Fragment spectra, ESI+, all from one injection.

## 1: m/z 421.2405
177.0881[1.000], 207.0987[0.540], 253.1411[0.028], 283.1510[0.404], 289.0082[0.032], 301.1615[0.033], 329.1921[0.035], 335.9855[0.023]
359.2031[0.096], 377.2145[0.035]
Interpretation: Likely COCOCN(COC)c1nc(N(COC)COC)nc(N(COC)COC)n1 (C16H32N6O7, [M+H]+). Estimated probability 0.76. RT = 171 s.
Chance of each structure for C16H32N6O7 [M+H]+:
COCOCN(COC)c1nc(N(COC)COC)nc(N(COC)COC)n1, p=0.76
other, p=0.24
Peak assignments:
177.0881 C7H9N6+
207.0987 C8H11N6O+
283.1510 C10H23N2O7+ (C6H10N4 lost)
359.2031 C14H27N6O5+ (C2H6O2 lost)

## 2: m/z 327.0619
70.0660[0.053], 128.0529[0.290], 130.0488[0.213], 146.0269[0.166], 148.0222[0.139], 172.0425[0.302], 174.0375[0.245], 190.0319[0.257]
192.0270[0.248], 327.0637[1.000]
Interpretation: No formula scored well. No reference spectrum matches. RT = 177 s

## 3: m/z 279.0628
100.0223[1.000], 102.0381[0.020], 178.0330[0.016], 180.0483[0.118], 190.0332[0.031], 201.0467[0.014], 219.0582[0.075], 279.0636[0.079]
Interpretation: Tentative composition C13H15N2OS2+. Estimated probability 0.61. RT = 193 s.
Peak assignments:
100.0223 C4H6NS+ (C9H9NOS lost)
180.0483 C9H10NOS+ (C4H5NS lost)
219.0582 C11H11N2OS+ (C2H4S lost)
279.0636 precursor

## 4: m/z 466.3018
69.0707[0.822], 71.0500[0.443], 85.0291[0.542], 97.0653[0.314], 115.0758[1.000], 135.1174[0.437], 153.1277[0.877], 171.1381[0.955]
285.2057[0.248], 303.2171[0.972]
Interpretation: Small ions: 171.1381 C10H19O2+, 153.1277 C10H17O+, 135.1174 C10H15+, 115.0758 C6H11O2+, 97.0653 C6H9O+, 85.0291 C4H5O2+. Ranked ion formulas (unconfirmed): C22H44NO9+ 0.37. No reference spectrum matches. RT = 240 s

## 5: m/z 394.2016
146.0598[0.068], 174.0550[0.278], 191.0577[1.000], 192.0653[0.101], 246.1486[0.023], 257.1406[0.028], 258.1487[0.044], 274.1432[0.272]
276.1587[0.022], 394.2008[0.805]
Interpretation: Ranked ion formulas (unconfirmed): C24H28NO4+ 0.84. Assuming C24H28NO4+: assigned ions: 274.1432 C16H20NO3+, 258.1487 C16H20NO2+, 192.0653 C10H10NO3+, 174.0550 C10H8NO2+, 146.0598 C9H8NO+. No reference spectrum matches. RT = 246 s

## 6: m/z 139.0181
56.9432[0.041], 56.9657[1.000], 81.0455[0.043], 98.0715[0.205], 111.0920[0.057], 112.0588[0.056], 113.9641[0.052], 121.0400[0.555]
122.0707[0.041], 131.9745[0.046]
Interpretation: Reads as calcium adduct ion (CaC4H7N2O+). Estimated probability 0.92. RT = 270 s

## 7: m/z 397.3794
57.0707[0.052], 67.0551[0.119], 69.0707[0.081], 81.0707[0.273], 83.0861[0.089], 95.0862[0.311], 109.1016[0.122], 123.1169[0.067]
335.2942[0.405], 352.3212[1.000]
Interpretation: Losses from the precursor: C2H7N to 352.3212. Small ions: 123.1169 C9H15+, 109.1016 C8H13+, 95.0862 C7H11+, 83.0861 C6H11+. Ranked ion formulas (unconfirmed): C24H49N2O2+ 0.20. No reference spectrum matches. RT = 338 s

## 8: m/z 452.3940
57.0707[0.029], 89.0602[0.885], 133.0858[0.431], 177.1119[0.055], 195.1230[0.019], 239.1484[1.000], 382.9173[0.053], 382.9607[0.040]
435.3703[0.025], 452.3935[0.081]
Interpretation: [M+NH4]+ of C24H50O6; probably CCCCCCCCCCCCCCOCCOCCOCCOCCOCCO or a near isomer. Estimated probability 0.75. RT = 359 s.
Chance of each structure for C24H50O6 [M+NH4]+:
CCCCCCCCCCCCCCOCCOCCOCCOCCOCCO, p=0.75
other, p=0.25
Peak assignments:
239.1484 C10H23O6+
452.3935 precursor

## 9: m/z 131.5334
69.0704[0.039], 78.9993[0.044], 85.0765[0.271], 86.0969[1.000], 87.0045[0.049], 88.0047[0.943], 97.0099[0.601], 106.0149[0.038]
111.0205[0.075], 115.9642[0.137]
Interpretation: No formula scored well. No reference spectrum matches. RT = 376 s

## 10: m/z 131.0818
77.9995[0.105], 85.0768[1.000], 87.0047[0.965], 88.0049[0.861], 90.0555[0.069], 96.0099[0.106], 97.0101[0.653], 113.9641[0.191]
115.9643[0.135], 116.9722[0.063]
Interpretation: Tentative composition C5H11N2O2+. The call may need more than this one scan. Some main peaks are unassigned, so the spectrum may be mixed. RT = 390 s

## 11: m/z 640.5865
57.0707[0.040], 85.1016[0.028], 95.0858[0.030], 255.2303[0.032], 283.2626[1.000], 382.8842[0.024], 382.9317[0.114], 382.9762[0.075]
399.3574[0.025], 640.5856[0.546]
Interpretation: Tentative composition C39H78NO5+. RT = 392 s.
Peak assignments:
283.2626 C18H35O2+
640.5856 precursor

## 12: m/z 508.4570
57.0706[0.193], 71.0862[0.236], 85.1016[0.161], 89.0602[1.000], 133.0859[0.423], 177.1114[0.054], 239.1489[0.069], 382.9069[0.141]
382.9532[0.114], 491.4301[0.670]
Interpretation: [M+NH4]+ of C28H58O6; a weak lead is 2-[2-[2-[2-(2-octadecoxyethoxy)ethoxy]ethoxy]ethoxy]ethanol, CCCCCCCCCCCCCCCCCCOCCOCCOCCOCCOCCO or something close to it. Class: Organooxygen compounds. Estimated probability 0.56. RT = 429 s.
Chance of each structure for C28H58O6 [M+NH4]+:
2-[2-[2-[2-(2-octadecoxyethoxy)ethoxy]ethoxy]ethoxy]ethanol, CCCCCCCCCCCCCCCCCCOCCOCCOCCOCCOCCO, p=0.56
other, p=0.44
Peak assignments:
57.0706 C4H9+
71.0862 C5H11+
85.1016 C6H13+
239.1489 C10H23O6+
491.4301 C28H59O6+ (NH3 lost)

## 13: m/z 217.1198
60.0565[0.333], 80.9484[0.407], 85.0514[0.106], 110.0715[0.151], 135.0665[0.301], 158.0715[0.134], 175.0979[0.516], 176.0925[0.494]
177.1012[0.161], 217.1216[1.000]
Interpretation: Small ions: 158.0715 C9H8N3+, 135.0665 C6H7N4+, 110.0715 C5H8N3+. No formula scored well. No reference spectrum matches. RT = 453 s

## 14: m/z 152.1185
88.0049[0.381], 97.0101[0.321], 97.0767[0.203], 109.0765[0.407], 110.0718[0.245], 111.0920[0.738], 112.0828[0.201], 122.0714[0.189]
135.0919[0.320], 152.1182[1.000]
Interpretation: Tentative composition C8H14N3+. The call may need more than this one scan. Estimated probability 0.53. RT = 453 s.
Peak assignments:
97.0767 C5H9N2+ (C3H5N lost)
109.0765 C6H9N2+ (C2H5N lost)
110.0718 C5H8N3+ (C3H6 lost)
111.0920 C6H11N2+ (C2H3N lost)
122.0714 C6H8N3+ (C2H6 lost)
135.0919 C8H11N2+ (NH3 lost)
152.1182 precursor

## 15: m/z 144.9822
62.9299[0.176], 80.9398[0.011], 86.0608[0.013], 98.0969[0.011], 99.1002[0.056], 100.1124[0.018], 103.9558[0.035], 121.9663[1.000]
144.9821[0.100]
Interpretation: Likely inorganic or metal-containing ion. Estimated probability 0.80. RT = 458 s

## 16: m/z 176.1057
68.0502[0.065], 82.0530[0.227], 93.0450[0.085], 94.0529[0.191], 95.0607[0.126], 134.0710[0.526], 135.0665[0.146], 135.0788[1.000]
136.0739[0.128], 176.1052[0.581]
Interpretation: Small ions: 135.0665 C6H7N4+, 134.0710 C7H8N3+, 68.0502 C4H6N+. No formula scored well. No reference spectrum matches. RT = 459 s

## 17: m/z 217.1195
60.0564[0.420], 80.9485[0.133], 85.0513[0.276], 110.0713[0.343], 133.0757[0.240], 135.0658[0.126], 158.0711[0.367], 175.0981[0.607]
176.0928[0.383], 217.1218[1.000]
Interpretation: Small ions: 158.0711 C9H8N3+, 110.0713 C5H8N3+. No formula scored well. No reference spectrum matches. RT = 494 s

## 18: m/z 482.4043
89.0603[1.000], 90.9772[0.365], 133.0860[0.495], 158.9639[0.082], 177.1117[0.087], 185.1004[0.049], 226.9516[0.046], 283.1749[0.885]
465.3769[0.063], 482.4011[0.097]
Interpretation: Ion C25H56NO7+, likely [M+NH4]+ of C25H52O7; structure open. Class: Organooxygen compounds. Estimated probability 0.89. RT = 504 s.
Chance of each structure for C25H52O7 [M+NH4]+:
CCCCCCCCCCCCCOCCOCCOCCOCCOCCOCCO, p=0.23
CCCCCCCCCCCC(C)OCCOCCOCCOCCOCCOCCO (in silico), p=0.09
other, p=0.68
Peak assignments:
283.1749 C12H27O7+ (C13H29N lost)
465.3769 C25H53O7+ (NH3 lost)
482.4011 precursor

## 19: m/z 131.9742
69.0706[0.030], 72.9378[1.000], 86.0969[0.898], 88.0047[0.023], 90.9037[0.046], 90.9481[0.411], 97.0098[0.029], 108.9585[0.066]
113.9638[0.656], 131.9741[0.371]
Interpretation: Reads as iron adduct ion (FeC2H6NO2+). Estimated probability 0.97. RT = 528 s

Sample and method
Mass spectrometer: Q Exactive Focus
Preparation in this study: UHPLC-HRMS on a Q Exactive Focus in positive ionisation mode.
Study design: Training dataset for computational metabolomics workshops. Pseudomonas aeruginosa PA14 wild type is compared with an M1 mutant, alongside medium controls and pooled QC samples.
Sample metadata: method: UHPLC-HRMS Q Exactive Focus positive mode; run type: pooled QC
Dataset: PA M1 PA14 dataset workshop material
Tags: workshop, pseudomonas aeruginosa
